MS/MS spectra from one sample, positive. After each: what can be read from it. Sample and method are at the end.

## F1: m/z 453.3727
+++, 50-100% | 413.3052
++, 10-50% | 453.3732 [C31H49O2+ precursor] 269.1902 [C19H25O+ loss of C12H24O] 247.1696 [C16H23O2+] 173.1326 [C13H17+] 159.1169 [C12H15+] 133.1012 [C10H13+] 123.1169 [C9H15+] 121.1013 [C9H13+] 109.1013 [C8H13+] 107.0856 [C8H11+] 97.0649 [C6H9O+] 95.0856 [C7H11+] 83.0856 [C6H11+] 81.0700 [C6H9+] 69.0700 [C5H9+]
+, 0-10% | 412.2923 411.2849 395.2935 [C27H39O2+ loss of C4H10] 287.2009 [C19H27O2+ loss of C12H22] 275.2011 [C18H27O2+ loss of C13H22] 187.1483 [C14H19+] 187.1121 [C13H15O+] 177.1642 [C13H21+] 161.1324 [C12H17+] 149.1328 [C11H17+] 147.1171 [C11H15+] 145.1014 [C11H13+] 135.1171 [C10H15+] 119.0857 [C9H11+] 109.0650 [C7H9O+] 97.1013 [C7H13+] 93.0700 [C7H9+] 89.0598 71.0857 [C5H11+] 57.0702 [C4H9+]
Result: The ion is C31H49O2+. Observed at 8.2 min.

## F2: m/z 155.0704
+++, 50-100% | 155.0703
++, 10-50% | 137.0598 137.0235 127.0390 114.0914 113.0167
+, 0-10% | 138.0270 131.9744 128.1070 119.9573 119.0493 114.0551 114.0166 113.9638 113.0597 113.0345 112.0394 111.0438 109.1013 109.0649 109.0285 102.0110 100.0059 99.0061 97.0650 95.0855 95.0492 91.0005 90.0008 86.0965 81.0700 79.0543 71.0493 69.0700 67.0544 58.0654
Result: Likely formula C8H10O3 ([M+H]+, ion C8H11O3+). Observed at 8.3 min.

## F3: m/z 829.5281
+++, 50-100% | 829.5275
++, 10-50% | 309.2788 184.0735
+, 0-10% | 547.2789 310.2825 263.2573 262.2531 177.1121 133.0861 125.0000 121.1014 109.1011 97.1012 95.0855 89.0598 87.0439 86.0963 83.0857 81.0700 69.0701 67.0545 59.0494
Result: Low-mass fragments fit 133.0861 C6H13O3+, 95.0855 C7H11+, 89.0598 C4H9O2+, 86.0963 C5H12N+, 83.0857 C6H11+, 81.0700 C6H9+, 69.0701 C5H9+, 59.0494 C3H7O+. Formula: undetermined. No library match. Observed at 8.3 min.

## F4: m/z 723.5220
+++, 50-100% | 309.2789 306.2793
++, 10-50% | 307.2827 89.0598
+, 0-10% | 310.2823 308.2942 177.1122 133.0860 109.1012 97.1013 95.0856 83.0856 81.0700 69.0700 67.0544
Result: Low-mass fragments fit 133.0860 C6H13O3+, 89.0598 C4H9O2+. Formula: undetermined. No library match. Observed at 8.4 min.

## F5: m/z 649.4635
+++, 50-100% | 649.4652 [C36H66NaO8+ precursor]
++, 10-50% | 393.2243 [C20H34NaO6+] 109.1013 [C8H13+] 95.0856 [C7H11+] 81.0700 [C6H9+] 67.0544 [C5H7+]
+, 0-10% | 631.4927 613.4819 489.3556 [C28H50NaO5+ loss of C8H16O3] 477.3549 [C27H50NaO5+ loss of C9H16O3] 339.2892 [C21H39O3+] 335.2575 [C21H35O3+] 293.2125 277.2166 [C18H29O2+] 275.2010 [C18H27O2+] 195.0993 [C9H16NaO3+] 177.0549 [C10H9O3+] 163.0390 [C9H7O3+] 149.1329 [C11H17+] 147.1169 [C11H15+] 135.1170 [C10H15+] 133.1013 [C10H13+] 125.0962 [C8H13O+] 123.1171 [C9H15+] 121.1012 [C9H13+] 119.0856 [C9H11+] 107.0856 [C8H11+] 99.0805 [C6H11O+] 97.1013 [C7H13+] 93.0700 [C7H9+] 83.0856 [C6H11+] 79.0544 [C6H7+] 71.0856 [C5H11+] 69.0700 [C5H9+] 57.0702 [C4H9+] 55.0546 [C4H7+]
Result: Likely formula C36H66O8 ([M+Na]+, ion C36H66NaO8+). This scan alone may not settle the call. Observed at 9.6 min.

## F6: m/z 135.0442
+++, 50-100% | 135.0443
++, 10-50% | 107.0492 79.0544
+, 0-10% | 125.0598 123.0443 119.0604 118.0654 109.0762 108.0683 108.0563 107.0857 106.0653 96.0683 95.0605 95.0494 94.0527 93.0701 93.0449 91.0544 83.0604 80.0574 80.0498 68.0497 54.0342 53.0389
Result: The ion is C8H7O2+. Observed at 9.9 min.

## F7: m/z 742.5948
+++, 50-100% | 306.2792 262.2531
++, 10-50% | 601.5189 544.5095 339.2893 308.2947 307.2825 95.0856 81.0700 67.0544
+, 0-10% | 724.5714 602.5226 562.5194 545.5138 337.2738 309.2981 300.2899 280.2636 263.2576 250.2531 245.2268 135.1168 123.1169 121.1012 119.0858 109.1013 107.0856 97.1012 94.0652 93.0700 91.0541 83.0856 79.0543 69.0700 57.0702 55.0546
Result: Low-mass fragments fit 135.1168 C10H15+, 121.1012 C9H13+, 109.1013 C8H13+, 97.1012 C7H13+, 95.0856 C7H11+, 93.0700 C7H9+, 83.0856 C6H11+, 81.0700 C6H9+, 69.0700 C5H9+, 67.0544 C5H7+, 57.0702 C4H9+. Ranked ion formulas (unconfirmed): C41H80N3O8+, score 0.33. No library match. Observed at 10.0 min.

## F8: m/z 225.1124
+++, 50-100% | 183.1017 [C10H15O3+ loss of C2H2O]
++, 10-50% | 184.9856 184.1051 184.0967 161.9696 135.0441 [C8H7O2+ loss of C4H10O2]
+, 0-10% | 179.9801 165.0909 [C10H13O2+ loss of C2H4O2] 147.0805 143.9589 140.9958 139.9880 139.0755 133.0649 132.9669 125.0598 123.0441 [C7H7O2+ loss of C5H10O2] 117.9798 116.9720 115.9642 114.9563 111.0441 [C6H7O2+ loss of C6H10O2]
Result: Likely formula C12H16O4 ([M+H]+, ion C12H17O4+). This scan alone may not settle the call. Observed at 10.7 min.

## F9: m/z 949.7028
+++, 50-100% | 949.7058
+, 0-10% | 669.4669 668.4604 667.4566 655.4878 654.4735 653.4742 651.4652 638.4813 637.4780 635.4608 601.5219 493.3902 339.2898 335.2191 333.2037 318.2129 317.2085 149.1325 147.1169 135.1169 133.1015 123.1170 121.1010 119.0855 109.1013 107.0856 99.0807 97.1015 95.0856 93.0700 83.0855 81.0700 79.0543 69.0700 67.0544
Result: Low-mass fragments fit 149.1325 C11H17+, 147.1169 C11H15+, 135.1169 C10H15+, 133.1015 C10H13+, 123.1170 C9H15+, 121.1010 C9H13+, 119.0855 C9H11+, 109.1013 C8H13+, 107.0856 C8H11+, 99.0807 C6H11O+, 97.1015 C7H13+, 95.0856 C7H11+, 93.0700 C7H9+, 83.0855 C6H11+, 81.0700 C6H9+, 79.0543 C6H7+, 69.0700 C5H9+, 67.0544 C5H7+. Formula: undetermined. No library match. Observed at 11.5 min.

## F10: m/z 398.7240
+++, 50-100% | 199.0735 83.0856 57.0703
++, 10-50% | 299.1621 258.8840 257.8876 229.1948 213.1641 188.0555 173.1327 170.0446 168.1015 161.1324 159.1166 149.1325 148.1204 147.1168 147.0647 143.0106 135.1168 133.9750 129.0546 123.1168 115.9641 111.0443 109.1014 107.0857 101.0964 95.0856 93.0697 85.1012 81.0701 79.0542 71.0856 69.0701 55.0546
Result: Low-mass fragments fit 173.1327 C13H17+, 161.1324 C12H17+, 159.1166 C12H15+, 149.1325 C11H17+, 147.1168 C11H15+, 135.1168 C10H15+, 129.0546 C6H9O3+, 123.1168 C9H15+, 111.0443 C6H7O2+, 109.1014 C8H13+, 107.0857 C8H11+, 101.0964 C6H13O+, 95.0856 C7H11+, 93.0697 C7H9+, 85.1012 C6H13+, 83.0856 C6H11+, 81.0701 C6H9+, 79.0542 C6H7+, 71.0856 C5H11+, 69.0701 C5H9+, 57.0703 C4H9+, 55.0546 C4H7+. Formula: undetermined. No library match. Observed at 12.2 min.

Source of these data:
Organism or sample type: Alternaria
Acquired on: Q Exactive
Study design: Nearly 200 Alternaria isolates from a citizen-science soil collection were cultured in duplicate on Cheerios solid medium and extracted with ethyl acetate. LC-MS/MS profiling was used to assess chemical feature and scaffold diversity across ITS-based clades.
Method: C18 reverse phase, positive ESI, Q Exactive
Time: 3 weeks
Extract: ethyl acetate
Material: fungal culture extract
Title: Chemical and Genetic Fungal Diversity
Repository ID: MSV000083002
